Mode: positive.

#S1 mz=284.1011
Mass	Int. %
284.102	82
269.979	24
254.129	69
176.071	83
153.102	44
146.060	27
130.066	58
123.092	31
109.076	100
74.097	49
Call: Small ions: 153.102 C8H13N2O+, 146.060 C9H8NO+, 130.066 C9H8N+, 123.092 C7H11N2+, 109.076 C6H9N2+, 74.097 C4H12N+. RT = 55 s

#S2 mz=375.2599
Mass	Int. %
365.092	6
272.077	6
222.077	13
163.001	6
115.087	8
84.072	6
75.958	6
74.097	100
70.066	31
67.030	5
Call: Small ions: 115.087 C5H11N2O+, 74.097 C4H12N+. RT = 54 s

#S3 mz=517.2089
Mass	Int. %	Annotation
369.133	4
259.108	100	C14H15N2O3+
231.112	19	C13H15N2O2+
203.118	7	C12H15N2O+
153.066	60	C7H9N2O2+
152.058	21	C7H8N2O2+•
125.071	27	C6H9N2O+
107.049	28	C7H7O+
74.097	4	C4H12N+
69.069	4
Call: Best ion formula, uncertain: C28H29N4O6+. RT = 57 s

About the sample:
Sample origin: Bacillus subtilis
Treatment: untreated control
Project: ChemProp2-Xenobiotic Metabolism
